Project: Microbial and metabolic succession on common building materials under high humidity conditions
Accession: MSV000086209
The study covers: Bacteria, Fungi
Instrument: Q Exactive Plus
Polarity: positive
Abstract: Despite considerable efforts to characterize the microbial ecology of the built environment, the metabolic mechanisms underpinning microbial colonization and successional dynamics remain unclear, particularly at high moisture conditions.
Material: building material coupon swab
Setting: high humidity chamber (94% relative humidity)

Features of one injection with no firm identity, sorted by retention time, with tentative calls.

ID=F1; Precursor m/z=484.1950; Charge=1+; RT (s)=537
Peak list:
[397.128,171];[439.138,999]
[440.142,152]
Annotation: Mass differences fit C2H7N to 439.138. Candidate ion formulas, none certain: C26H30NO8+ (score 0.72, explains 51%). If C26H30NO8+: fragments: 439.138 C24H23O8+, 397.128 C22H21O7+.

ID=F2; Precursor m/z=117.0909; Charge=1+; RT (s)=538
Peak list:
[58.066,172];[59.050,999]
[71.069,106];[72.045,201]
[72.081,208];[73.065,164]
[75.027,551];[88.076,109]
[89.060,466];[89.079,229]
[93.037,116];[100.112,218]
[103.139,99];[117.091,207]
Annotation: Best ion formula, uncertain: C6H13O2+. Much of the strong signal is not assigned to this ion.

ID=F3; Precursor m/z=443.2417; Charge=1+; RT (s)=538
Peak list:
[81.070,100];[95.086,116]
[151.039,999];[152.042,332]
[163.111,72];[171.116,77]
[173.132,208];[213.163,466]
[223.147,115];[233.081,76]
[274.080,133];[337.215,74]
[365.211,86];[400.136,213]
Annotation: Likely Cinobufagin, CC(=O)OC1C(c2ccc(=O)oc2)C2(C)CCC3C(CCC4CC(O)CCC43C)C23OC13 (C26H34O6, [M+H]+). Class: Steroids and steroid derivatives.
Possible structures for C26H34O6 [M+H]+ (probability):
  Cinobufagin, CC(=O)OC1C(c2ccc(=O)oc2)C2(C)CCC3C(CCC4CC(O)CCC43C)C23OC13 87%
  CC(=O)OC1CCC2(C)C(CCC3C2CCC2(C)C(c4ccc(=O)oc4)C(O)C4OC342)C1 4%
  other 9%
Fragment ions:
  81.070 C6H9+
  95.086 C7H11+
  151.039 C8H7O3+
  163.111 C11H15O+
  171.116 C13H15+
  173.132 C13H17+
  213.163 C16H21+
  223.147 C17H19+
  233.081 C13H13O4+
  337.215 C23H29O2+
  365.211 C24H29O3+

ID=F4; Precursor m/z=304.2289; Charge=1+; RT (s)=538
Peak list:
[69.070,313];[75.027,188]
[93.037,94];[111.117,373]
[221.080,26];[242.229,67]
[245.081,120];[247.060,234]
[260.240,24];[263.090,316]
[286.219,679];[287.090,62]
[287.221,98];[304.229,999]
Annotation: Mass differences fit H2O to 286.219. Low-mass fragments fit 111.117 C8H15+, 69.070 C5H9+.

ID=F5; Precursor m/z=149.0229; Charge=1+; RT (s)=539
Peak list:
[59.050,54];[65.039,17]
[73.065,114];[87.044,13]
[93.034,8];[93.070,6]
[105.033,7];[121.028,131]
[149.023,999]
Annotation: Ion formula C8H5O3+; adduct and structure open.

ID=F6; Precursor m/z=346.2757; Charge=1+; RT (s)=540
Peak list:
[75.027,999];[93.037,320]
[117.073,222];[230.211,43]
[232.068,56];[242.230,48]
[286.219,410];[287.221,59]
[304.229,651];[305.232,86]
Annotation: Mass differences fit C3H6 to 304.229. Candidate ion formulas, none certain: C19H40NO2S+ (score 0.11, explains 68%).

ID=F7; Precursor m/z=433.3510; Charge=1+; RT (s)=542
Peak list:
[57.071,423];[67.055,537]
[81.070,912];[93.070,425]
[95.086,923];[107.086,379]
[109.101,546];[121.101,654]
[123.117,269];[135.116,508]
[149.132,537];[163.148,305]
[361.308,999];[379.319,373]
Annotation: C24H49O6+; most likely C24H48O6 as [M+H]+. No structure assigned.
Possible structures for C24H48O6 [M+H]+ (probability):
  CCCCCCCC(O)C(O)CCC(O)C(O)CCCCCCCCCCC(=O)O (in silico) 6%
  Tetrasclerol F, CCCCCCCCCC(O)C(O)CCC(O)C(O)CCCCCCCCC(=O)O 4%
  other 90%
Fragment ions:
  57.071 C4H9+
  67.055 C5H7+
  81.070 C6H9+
  93.070 C7H9+
  95.086 C7H11+
  107.086 C8H11+
  109.101 C8H13+
  121.101 C9H13+
  123.117 C9H15+
  135.116 C10H15+
  149.132 C11H17+
  163.148 C12H19+
  361.308 C24H41O2+
  379.319 C24H43O3+

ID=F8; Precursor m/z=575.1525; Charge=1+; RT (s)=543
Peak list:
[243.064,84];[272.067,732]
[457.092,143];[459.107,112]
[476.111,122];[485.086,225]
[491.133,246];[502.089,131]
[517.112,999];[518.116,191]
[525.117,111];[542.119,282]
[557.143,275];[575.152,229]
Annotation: Tentatively Aurasperone F, COc1cc(OC)c2c(O)c3c(=O)cc(C)oc3c(-c3c(O)cc4cc5c(c(O)c4c3OC)C(=O)CC(C)(O)O5)c2c1 or a related isomer (C31H26O11, [M+H]+). Class: Naphthopyrans.
Possible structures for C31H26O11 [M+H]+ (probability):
  Aurasperone F, COc1cc(OC)c2c(O)c3c(=O)cc(C)oc3c(-c3c(O)cc4cc5c(c(O)c4c3OC)C(=O)CC(C)(O)O5)c2c1 5%
  Nigerasperone C, COc1cc(OC)c2c(O)c3c(c(-c4c(OC)c5c(O)c6c(O)cc(C)oc6cc5cc4=O)c2c1)OC(C)(O)CC3=O 4%
  COc1cc(OC)c2c(O)c3c(c(-c4c(O)cc5cc(O)c6c(=O)cc(C)oc6c5c4OC)c2c1)OC(C)(O)CC3=O 4%
  other 87%
Fragment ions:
  243.064 C14H11O4+
  272.067 C15H12O5+•
  457.092 C26H17O8+
  459.107 C26H19O8+
  476.111 C26H20O9+•
  485.086 C27H17O9+
  491.133 C27H23O9+
  502.089 C27H18O10+•
  517.112 C28H21O10+
  525.117 C30H21O9+
  542.119 C30H22O10+•
  557.143 C31H25O10+
  575.152 precursor
